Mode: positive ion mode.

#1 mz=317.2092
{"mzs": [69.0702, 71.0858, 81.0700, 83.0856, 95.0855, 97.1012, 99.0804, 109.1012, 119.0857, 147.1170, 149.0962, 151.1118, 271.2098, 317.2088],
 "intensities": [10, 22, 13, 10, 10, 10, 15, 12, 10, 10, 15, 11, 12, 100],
 "ion": ["C5H9+", "C5H11+", "C6H9+", "C6H11+", "C7H11+", "C7H13+", "C6H11O+", "C8H13+", "C9H11+", "C11H15+", "C10H13O+", "C10H15O+", "", "C18H30NaO3+ (precursor)"]}
Annotation?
Likely formula C18H30O3 ([M+Na]+, ion C18H30NaO3+). Estimated probability 0.76. Observed at 320 s.

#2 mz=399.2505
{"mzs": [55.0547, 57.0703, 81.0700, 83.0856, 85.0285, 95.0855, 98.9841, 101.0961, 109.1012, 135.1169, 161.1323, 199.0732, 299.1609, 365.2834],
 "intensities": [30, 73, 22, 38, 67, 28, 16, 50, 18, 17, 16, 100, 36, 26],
 "ion": ["C4H7+", "C4H9+ (*CCCC)", "C6H9+", "C6H11+", "C4H5O2+", "C7H11+", "H4O4P+", "C6H13O+ (*CCOCCCC)", "C8H13+", "C10H15+", "C12H17+", "C6H16O5P+", "C12H28O6P+ (*OP(=O)(OCCOCCCC)OCCOCCCC)", ""]}
What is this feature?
[M+H]+ of C18H39O7P, probably Tri(butoxyethyl)phosphate, CCCCOCCOP(=O)(OCCOCCCC)OCCOCCCC. Estimated probability 0.85. Observed at 320 s.
Chance of each structure for C18H39O7P [M+H]+: 85% Tri(butoxyethyl)phosphate, CCCCOCCOP(=O)(OCCOCCCC)OCCOCCCC; 15% none of these

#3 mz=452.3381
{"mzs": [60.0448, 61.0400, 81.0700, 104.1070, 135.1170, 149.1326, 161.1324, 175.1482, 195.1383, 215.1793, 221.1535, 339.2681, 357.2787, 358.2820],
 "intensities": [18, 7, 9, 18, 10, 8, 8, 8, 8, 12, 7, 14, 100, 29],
 "ion": ["", "", "C6H9+", "", "C10H15+", "C11H17+", "C12H17+", "C13H19+", "C12H19O2+", "C16H23+", "C14H21O2+", "C24H35O+", "C24H37O2+", ""]}
What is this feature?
[M+NH4]+ of C26H42O5; a weak lead is CC(=O)OC1CCC2(C)C(CCC3C2CC(O)C2(C)C(C(C)CCC(=O)O)CCC32)C1 or something close to it. Estimated probability 0.51. Observed at 301 s.
Chance of each structure for C26H42O5 [M+NH4]+: 11% CC(=O)OC1CC2CC(O)CCC2(C)C2CCC3(C)C(C(C)CCC(=O)O)CCC3C12; 10% CC(=O)OC1CCC2(C)C(CCC3C2CC(O)C2(C)C(C(C)CCC(=O)O)CCC32)C1; 9% CC(=O)OC1CCC2(C)C(C1)CC(O)C1C2CCC2(C)C(C(C)CCC(=O)O)CCC12; 5% CC(=O)OC1CC2C(CCC3CC(O)CCC32C)C2CCC(C(C)CCC(=O)O)C12C; 65% none of these

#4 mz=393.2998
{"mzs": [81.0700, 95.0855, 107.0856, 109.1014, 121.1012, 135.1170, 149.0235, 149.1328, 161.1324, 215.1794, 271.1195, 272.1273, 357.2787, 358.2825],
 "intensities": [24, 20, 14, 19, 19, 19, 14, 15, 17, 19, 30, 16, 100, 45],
 "ion": ["C6H9+", "C7H11+", "C8H11+", "C8H13+", "C9H13+", "C10H15+", "C8H5O3+", "C11H17+", "C12H17+", "C16H23+", "", "", "C24H37O2+", ""]}
Which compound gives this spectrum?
Likely formula C24H40O4 ([M+H]+, ion C24H41O4+). Likely class: Steroids and steroid derivatives. Estimated probability 0.92. Observed at 301 s.
Chance of each structure: 7% Hyodeoxycholic acid, CC(CCC(=O)O)C1CCC2C3CC(O)C4CC(O)CCC4(C)C3CCC12C as [M+H]+; 6% 1beta,3alpha-Dihydroxy-5beta-cholan-24-oic Acid, CC(CCC(=O)O)C1CCC2C3CCC4CC(O)CC(O)C4(C)C3CCC12C as [M+H]+; 6% Deoxycholic acid, CC(CCC(=O)O)C1CCC2C3CCC4CC(O)CCC4(C)C3CC(O)C12C as [M+H]+; 6% CC(CCC(=O)O)C1CCC(C)C2C(O)CC3CC(O)CCC3(C)C2CC(O)C1 as [M+H-H2O]+; 5% CC(CCC(=O)O)C1CCC2C3CCC4CC(O)CCC4(C)C3C(O)CC12C as [M+H]+; 70% none of these

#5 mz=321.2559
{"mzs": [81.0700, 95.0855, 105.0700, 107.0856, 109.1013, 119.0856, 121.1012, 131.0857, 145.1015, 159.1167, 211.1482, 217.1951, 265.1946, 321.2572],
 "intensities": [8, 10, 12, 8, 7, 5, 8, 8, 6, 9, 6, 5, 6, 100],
 "ion": ["C6H9+", "C7H11+", "C8H9+", "C8H11+", "C8H13+", "C9H11+", "C9H13+", "C10H11+", "C11H13+", "C12H15+", "C16H19+", "C16H25+", "C20H25+", "C24H33+ (precursor)"]}
What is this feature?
Ion formula probably C24H33+. The call may need more than this one scan. Estimated probability 0.55. Observed at 300 s.
Chance of each structure for C24H36O2 [M+H-2H2O]+: 20% CC12CCC(O)CC1=CC(O)C1C2CCC2(C)C(C3=CCCC3)CCC12; 4% CC#CC(C)(O)C1CCC2C3CC=C4CC(O)CCC4(C)C3CCC21C; 4% CC12CCC(C3=CCCC3)CC1=CC(O)C1C2CCC2(C)C(O)CCC12; 72% none of these

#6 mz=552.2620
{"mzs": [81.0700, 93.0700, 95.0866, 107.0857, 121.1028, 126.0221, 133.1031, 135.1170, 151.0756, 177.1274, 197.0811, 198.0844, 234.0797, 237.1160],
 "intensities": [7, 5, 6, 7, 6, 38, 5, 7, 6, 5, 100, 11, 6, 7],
 "ion": ["C6H9+", "C7H9+", "C7H11+", "C8H11+", "", "", "", "C10H15+", "C9H11O2+", "C12H17O+", "C10H13O4+", "", "", ""]}
Which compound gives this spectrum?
Ion formula probably C24H42NO13+. The call may need more than this one scan. Estimated probability 0.59. Observed at 297 s.

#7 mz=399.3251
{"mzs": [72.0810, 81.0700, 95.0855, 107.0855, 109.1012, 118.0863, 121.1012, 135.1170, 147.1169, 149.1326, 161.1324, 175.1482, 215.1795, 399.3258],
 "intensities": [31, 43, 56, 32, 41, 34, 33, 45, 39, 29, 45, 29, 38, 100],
 "ion": ["", "C6H9+", "C7H11+", "C8H11+", "C8H13+", "", "C9H13+", "C10H15+", "C11H15+", "C11H17+", "C12H17+", "C13H19+", "C16H23+", "C27H43O2+ (precursor)"]}
What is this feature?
Likely formula C27H46O4 ([M+H-2H2O]+, ion C27H43O2+). Estimated probability 0.73. Observed at 323 s.
Chance of each structure: 21% 3beta,7beta-Dihydroxy-5beta-cholestan-26-oic acid, CC(CCCC(C)C1CCC2C3C(O)CC4CC(O)CCC4(C)C3CCC12C)C(=O)O as [M+H-2H2O]+; 20% 3-hydroxy-5-cholestenoic acid, CC(CCCC(C)C1CCC2C3CC=C4CC(O)CCC4(C)C3CCC12C)C(=O)O as [M+H-H2O]+; 59% none of these

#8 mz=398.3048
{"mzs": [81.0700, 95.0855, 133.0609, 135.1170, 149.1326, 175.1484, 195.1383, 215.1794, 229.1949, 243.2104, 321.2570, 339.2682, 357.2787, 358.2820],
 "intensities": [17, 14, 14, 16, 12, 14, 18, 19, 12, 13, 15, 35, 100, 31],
 "ion": ["C6H9+", "C7H11+", "", "C10H15+", "C11H17+", "C13H19+", "C12H19O2+", "C16H23+", "C17H25+", "C18H27+", "C24H33+", "C24H35O+", "C24H37O2+", ""]}
Identity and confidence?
Ion formula probably C26H40NO2+. Estimated probability 0.65. Observed at 300 s.
Chance of each structure for C26H43NO4 [M+H-2H2O]+: 10% CC(=O)NC1CC2CC(O)CCC2(C)C2CCC3(C)C(C(C)CCC(=O)O)CCC3C12; 7% CC(=O)NC1CCC2(C)C(C1)CC(O)C1C2CCC2(C)C(C(C)CCC(=O)O)CCC12 (in silico); 83% none of these

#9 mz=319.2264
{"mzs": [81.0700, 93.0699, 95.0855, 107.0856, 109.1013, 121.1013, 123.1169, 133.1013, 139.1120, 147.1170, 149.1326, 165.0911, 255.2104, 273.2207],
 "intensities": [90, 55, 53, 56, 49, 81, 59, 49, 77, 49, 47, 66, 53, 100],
 "ion": ["C6H9+", "C7H9+", "C7H11+", "C8H11+", "C8H13+", "C9H13+", "C9H15+", "C10H13+", "C9H15O+", "C11H15+", "C11H17+", "C10H13O2+", "C19H27+", "C19H29O+"]}
What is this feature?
Likely formula C20H30O3 ([M+H]+, ion C20H31O3+). Likely class: Prenol lipids. Estimated probability 0.72. Observed at 296 s.
Chance of each structure: 10% Steviol, C=C1CC23CCC4C(C)(C(=O)O)CCCC4(C)C2CCC1(O)C3 as [M+H]+; 8% Isosteviol, CC12CCC3C(CCC4C(C)(C(=O)O)CCCC34C)(CC1=O)C2 as [M+H]+; 6% C=C1CCC2C(C)(C(=O)O)CCCC2(C)C1CCC(=CCO)CO as [M+H-H2O]+; 3% C=C1CCC2C(C)(C(=O)O)CCCC2(C)C1CCC1=CCOC1 as [M+H]+; 73% none of these

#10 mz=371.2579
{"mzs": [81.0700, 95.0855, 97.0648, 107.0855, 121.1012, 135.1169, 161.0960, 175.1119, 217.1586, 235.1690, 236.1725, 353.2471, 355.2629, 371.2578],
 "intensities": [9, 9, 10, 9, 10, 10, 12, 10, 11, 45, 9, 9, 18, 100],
 "ion": ["C6H9+", "C7H11+", "C6H9O+", "C8H11+", "C9H13+", "C10H15+", "C11H13O+", "C12H15O+", "C15H21O+", "C15H23O2+", "", "C24H33O2+", "", "C24H35O3+ (precursor)"]}
Best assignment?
[M+H]+ of C24H34O3, probably 3-oxochola-4,6-dien-24-oate, CC(CCC(=O)O)C1CCC2C3C=CC4=CC(=O)CCC4(C)C3CCC12C. Likely class: Steroids and steroid derivatives. Estimated probability 0.86. Observed at 313 s.
Chance of each structure for C24H34O3 [M+H]+: 86% 3-oxochola-4,6-dien-24-oate, CC(CCC(=O)O)C1CCC2C3C=CC4=CC(=O)CCC4(C)C3CCC12C; 3% C=CCC1CC2=CC(=O)CCC2(C)C2CCC3(C)C(CC(=O)O)CCC3C12; 11% none of these

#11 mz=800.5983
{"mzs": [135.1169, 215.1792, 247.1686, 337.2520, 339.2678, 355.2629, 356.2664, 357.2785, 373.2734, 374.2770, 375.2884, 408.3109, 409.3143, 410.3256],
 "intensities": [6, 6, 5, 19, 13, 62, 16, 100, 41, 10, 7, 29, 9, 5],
 "ion": ["C10H15+", "C16H23+", "C16H23O2+", "C24H33O+", "C24H35O+", "C24H35O2+", "", "C24H37O2+", "C24H37O3+", "", "C24H39O3+", "C24H42NO4+", "", "C24H44NO4+"]}
What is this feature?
Ion formula probably C48H82NO8+. This ion alone may not settle the call. Estimated probability 0.63. Observed at 303 s.

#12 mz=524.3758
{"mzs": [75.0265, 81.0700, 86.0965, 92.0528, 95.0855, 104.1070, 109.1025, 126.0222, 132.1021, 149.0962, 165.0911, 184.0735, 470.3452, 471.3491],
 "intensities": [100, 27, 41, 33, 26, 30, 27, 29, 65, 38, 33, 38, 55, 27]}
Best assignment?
Losses from the precursor: 3 H2O to 470.3452. Fragments with one fitting formula: 104.1070 C5H14NO+, 95.0855 C7H11+, 86.0965 C5H12N+, 81.0700 C6H9+. Often a marker: 104.1070 (choline); isomers are possible. Candidate ion formulas, none certain: C30H54NO4S+ (95% of fragment height). Observed at 305 s.

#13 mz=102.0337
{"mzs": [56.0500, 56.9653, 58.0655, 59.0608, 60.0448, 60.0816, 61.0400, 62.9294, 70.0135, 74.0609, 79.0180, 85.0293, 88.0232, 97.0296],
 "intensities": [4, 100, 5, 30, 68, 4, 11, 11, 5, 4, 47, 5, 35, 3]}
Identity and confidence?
Not annotated. Observed at 310 s.

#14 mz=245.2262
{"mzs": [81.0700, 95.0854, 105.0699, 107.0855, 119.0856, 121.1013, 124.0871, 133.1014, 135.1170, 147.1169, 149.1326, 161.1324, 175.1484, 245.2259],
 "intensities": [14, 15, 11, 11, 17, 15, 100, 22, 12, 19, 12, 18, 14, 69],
 "ion": ["C6H9+", "C7H11+", "C8H9+", "C8H11+", "C9H11+", "C9H13+", "", "C10H13+", "C10H15+", "C11H15+", "C11H17+", "C12H17+", "C13H19+", "C18H29+ (precursor)"]}
What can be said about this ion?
Composition C18H29+; not identified further. Estimated probability 1.00. Observed at 321 s.
Chance of each structure for C18H30O [M+H-H2O]+: 5% octadeca-7,9,12,15-tetraen-6-ol, CCC=CCC=CCC=CC=CC(O)CCCCC; 95% none of these

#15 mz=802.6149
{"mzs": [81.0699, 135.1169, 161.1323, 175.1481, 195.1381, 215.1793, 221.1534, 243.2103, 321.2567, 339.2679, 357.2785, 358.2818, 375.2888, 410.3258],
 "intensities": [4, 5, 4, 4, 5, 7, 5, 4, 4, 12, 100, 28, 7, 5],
 "ion": ["", "C10H15+", "C12H17+", "C13H19+", "C12H19O2+", "C16H23+", "C14H21O2+", "C18H27+", "", "C24H35O+", "C24H37O2+", "", "C24H39O3+", "C24H44NO4+"]}
What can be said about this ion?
Ion formula probably C48H84NO8+. This ion alone may not settle the call. Estimated probability 0.90. Observed at 299 s.

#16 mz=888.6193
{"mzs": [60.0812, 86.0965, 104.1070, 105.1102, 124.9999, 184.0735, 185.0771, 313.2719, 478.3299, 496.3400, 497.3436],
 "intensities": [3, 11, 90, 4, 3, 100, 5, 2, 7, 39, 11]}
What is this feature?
Fragments with one fitting formula: 104.1070 C5H14NO+, 86.0965 C5H12N+. Often a marker: 104.1070 (choline); isomers are possible. Observed at 313 s.

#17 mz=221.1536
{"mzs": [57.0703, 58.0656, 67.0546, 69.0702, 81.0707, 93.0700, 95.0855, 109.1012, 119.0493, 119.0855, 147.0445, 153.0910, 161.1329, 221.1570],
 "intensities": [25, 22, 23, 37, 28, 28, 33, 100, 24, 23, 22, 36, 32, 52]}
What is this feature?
Losses from the precursor: C2H4O2 to 161.1329, C5H8 to 153.0910. Fragments with one fitting formula: 161.1329 C12H17+, 119.0855 C9H11+, 109.1012 C8H13+, 95.0855 C7H11+, 93.0700 C7H9+, 81.0707 C6H9+, 69.0702 C5H9+, 67.0546 C5H7+, 58.0656 C3H8N+, 57.0703 C4H9+. Observed at 308 s.

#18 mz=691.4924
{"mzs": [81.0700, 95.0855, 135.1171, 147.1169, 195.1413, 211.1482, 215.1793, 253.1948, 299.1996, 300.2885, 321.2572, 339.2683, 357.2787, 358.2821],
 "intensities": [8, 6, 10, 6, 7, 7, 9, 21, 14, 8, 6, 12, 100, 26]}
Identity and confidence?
Fragments with one fitting formula: 147.1169 C11H15+, 135.1171 C10H15+, 95.0855 C7H11+, 81.0700 C6H9+. Observed at 306 s.

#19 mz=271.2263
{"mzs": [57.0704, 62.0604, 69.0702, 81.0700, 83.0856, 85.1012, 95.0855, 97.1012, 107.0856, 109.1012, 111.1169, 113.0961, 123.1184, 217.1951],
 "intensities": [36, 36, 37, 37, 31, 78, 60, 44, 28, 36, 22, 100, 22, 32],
 "ion": ["C4H9+", "", "C5H9+", "C6H9+", "C6H11+", "C6H13+", "C7H11+", "C7H13+", "C8H11+", "C8H13+", "C8H15+", "C7H13O+", "", "C16H25+"]}
Best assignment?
Likely formula C16H30O3 ([M+H]+, ion C16H31O3+). Estimated probability 0.88. Observed at 318 s.

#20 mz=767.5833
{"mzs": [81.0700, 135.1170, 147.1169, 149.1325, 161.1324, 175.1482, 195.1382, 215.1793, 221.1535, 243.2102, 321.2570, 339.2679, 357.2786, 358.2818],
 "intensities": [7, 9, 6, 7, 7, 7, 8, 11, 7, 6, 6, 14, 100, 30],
 "ion": ["C6H9+", "C10H15+", "C11H15+", "C11H17+", "C12H17+", "C13H19+", "C12H19O2+", "C16H23+", "C14H21O2+", "C18H27+", "C24H33+", "C24H35O+", "C24H37O2+", ""]}
Which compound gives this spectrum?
[M+H]+ of C48H78O7; a weak lead is CC(CCC(=O)OC1CCC2(C)C(CCC3C2CC(O)C2(C)C(C(C)CCC(=O)O)CCC32)C1)C1CCC2C3CCC4CC(O)CCC4(C)C3CC(O)C12C or something close to it. Likely class: Steroids and steroid derivatives. Estimated probability 0.52. Observed at 302 s.
Chance of each structure for C48H78O7 [M+H]+: 12% CC(CCC(=O)OC1CCC2(C)C(C1)CC(O)C1C2CCC2(C)C(C(C)CCC(=O)O)CCC12)C1CCC2C3C(O)CC4CC(O)CCC4(C)C3CCC12C; 8% CC(CCC(=O)OC1CCC2(C)C(CCC3C2CC(O)C2(C)C(C(C)CCC(=O)O)CCC32)C1)C1CCC2C3CCC4CC(O)CCC4(C)C3CC(O)C12C; 3% CC(CCC(=O)O)C1CCC2C3C(O)CC4CC(OC(=O)CCC(C)C5CCC6C7CCC8CC(O)CCC8(C)C7CC(O)C56C)CCC4(C)C3CCC12C; 3% CC(CCC(=O)OC1CCC2(C)C(C1)CC(O)C1C2CCC2(C)C(C(C)CCC(=O)O)CCC12)C1CCC2C3CC(O)C4CC(O)CCC4(C)C3CCC12C; 3% CC(CCC(=O)OC1CC2CC(O)CCC2(C)C2CCC3(C)C(C(C)CCC(=O)O)CCC3C12)C1CCC2C3C(O)CC4CC(O)CCC4(C)C3CCC12C; 71% none of these

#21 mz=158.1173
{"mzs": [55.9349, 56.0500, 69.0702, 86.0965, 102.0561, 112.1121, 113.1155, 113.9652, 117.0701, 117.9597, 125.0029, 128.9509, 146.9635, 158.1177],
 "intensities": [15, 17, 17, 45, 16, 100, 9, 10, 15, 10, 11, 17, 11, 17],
 "ion": ["", "C3H6N+", "C5H9+", "C5H12N+", "C4H8NO2+", "C7H14N+", "", "", "", "", "", "", "", "C8H16NO2+ (precursor)"]}
What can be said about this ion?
Likely formula C8H15NO2 ([M+H]+, ion C8H16NO2+). Estimated probability 0.88. Observed at 297 s.
Chance of each structure for C8H15NO2 [M+H]+: 9% 2-methyl-4-(2-methylpropyl)-1,3-oxazolidin-5-one, CC(C)CC1NC(C)OC1=O; 5% 2-(ethenylamino)-4-methylpentanoic acid, C=CNC(CC(C)C)C(=O)O; 86% none of these

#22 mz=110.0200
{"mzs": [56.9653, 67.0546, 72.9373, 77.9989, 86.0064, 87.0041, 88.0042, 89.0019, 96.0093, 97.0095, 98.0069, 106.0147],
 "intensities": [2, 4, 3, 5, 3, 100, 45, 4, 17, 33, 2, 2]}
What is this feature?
Likely magnesium adduct ion: MgC2H4N3O+. This scan alone may not settle the call. Estimated probability 0.89. Observed at 298 s.

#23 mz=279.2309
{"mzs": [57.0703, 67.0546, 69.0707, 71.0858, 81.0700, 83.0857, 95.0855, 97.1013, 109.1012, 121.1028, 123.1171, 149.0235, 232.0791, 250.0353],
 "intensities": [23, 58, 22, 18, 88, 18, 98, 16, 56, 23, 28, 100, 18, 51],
 "ion": ["C4H9+", "C5H7+", "C5H9+", "C5H11+", "C6H9+", "C6H11+", "C7H11+", "C7H13+", "C8H13+", "", "C9H15+", "", "", ""]}
Best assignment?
Composition C18H31O2+; not identified further. Estimated probability 1.00. Observed at 310 s.

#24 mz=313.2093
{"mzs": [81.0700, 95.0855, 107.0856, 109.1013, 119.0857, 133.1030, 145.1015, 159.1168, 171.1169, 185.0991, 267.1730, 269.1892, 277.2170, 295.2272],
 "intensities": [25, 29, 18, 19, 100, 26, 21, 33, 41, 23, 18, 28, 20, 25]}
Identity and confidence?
Fragments with one fitting formula: 109.1013 C8H13+, 107.0856 C8H11+, 95.0855 C7H11+, 81.0700 C6H9+. Observed at 296 s.

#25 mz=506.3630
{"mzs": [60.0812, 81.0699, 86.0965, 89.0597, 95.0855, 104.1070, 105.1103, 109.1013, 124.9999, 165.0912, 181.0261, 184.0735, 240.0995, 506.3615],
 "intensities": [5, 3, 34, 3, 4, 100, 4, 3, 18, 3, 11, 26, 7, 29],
 "ion": ["C3H10N+", "", "C5H12N+", "", "", "C5H14NO+", "", "", "C2H6O4P+", "", "C5H10O5P+", "C5H15NO4P+", "C8H19NO5P+", "C26H53NO6P+ (precursor)"]}
Best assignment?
Likely the lipid LPC O-18:2 (C26H52NO6P, [M+H]+). Estimated probability 0.77. Observed at 320 s.

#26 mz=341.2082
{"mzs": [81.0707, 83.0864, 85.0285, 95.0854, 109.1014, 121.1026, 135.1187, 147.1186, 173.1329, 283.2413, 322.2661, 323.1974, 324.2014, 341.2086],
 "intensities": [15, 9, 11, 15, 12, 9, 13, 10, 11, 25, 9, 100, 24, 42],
 "ion": ["C6H9+", "C6H11+", "C4H5O2+", "C7H11+", "C8H13+", "", "", "", "C13H17+", "", "", "C20H28NaO2+", "", "C20H30NaO3+ (precursor)"]}
Identity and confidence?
Likely formula C20H30O3 ([M+Na]+, ion C20H30NaO3+). This scan alone may not settle the call. Estimated probability 0.75. Observed at 315 s.

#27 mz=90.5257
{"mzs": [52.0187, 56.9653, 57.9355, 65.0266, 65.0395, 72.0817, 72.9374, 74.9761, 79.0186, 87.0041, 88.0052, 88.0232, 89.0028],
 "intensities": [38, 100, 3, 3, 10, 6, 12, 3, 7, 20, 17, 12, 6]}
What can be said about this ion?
Unassigned. Observed at 300 s.

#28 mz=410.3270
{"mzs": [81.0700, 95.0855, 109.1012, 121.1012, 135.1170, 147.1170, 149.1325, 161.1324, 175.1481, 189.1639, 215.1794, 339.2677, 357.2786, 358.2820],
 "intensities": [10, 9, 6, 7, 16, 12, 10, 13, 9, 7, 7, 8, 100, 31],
 "ion": ["C6H9+", "C7H11+", "C8H13+", "C9H13+", "C10H15+", "C11H15+", "C11H17+", "C12H17+", "C13H19+", "C14H21+", "C16H23+", "C24H35O+", "C24H37O2+", ""]}
Identity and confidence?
[M+NH4]+ of C24H40O4; probably Deoxycholic acid, CC(CCC(=O)O)C1CCC2C3CCC4CC(O)CCC4(C)C3CC(O)C12C or a near isomer. Estimated probability 0.85. Observed at 297 s.
Chance of each structure for C24H40O4 [M+NH4]+: 41% Deoxycholic acid, CC(CCC(=O)O)C1CCC2C3CCC4CC(O)CCC4(C)C3CC(O)C12C; 8% Hyodeoxycholic acid, CC(CCC(=O)O)C1CCC2C3CC(O)C4CC(O)CCC4(C)C3CCC12C; 8% ChenoDeoxyCholic acid, CC(CCC(=O)O)C1CCC2C3C(O)CC4CC(O)CCC4(C)C3CCC12C; 4% CC(CCC(=O)O)C1CCC2C3CCC4CC(O)CCC4(C)C3C(O)CC12C; 4% 11beta,12beta-Dihydroxy-5beta-cholan-24-oic Acid, CC(CCC(=O)O)C1CCC2C3CCC4CCCCC4(C)C3C(O)C(O)C12C; 35% none of these

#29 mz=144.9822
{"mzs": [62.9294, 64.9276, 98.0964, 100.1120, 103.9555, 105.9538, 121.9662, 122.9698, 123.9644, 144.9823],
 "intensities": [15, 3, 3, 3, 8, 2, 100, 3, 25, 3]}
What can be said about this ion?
Likely inorganic or metal-containing ion. Estimated probability 0.80. Observed at 295 s.

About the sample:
Source: Mus musculus
Acquired on: Q-Exactive
Preparation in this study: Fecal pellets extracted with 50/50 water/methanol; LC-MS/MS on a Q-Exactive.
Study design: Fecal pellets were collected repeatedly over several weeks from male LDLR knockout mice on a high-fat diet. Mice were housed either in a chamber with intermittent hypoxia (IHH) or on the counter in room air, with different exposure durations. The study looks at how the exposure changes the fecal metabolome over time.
Setting: In chamber
Treatment: intermittent hypoxia (IHH)
Cage: 1
Time: collection 4
Genotype: LDLR knockout
Extract: 50/50 water/methanol
Latitude and longitude as deposited: 32.84 N, 117.26 W
Dose: 8 weeks
Material: feces
Medium: high-fat diet
Title: Mouse Fecal Metabolites
Tags: Mouse, Fecal, Feces
Accession: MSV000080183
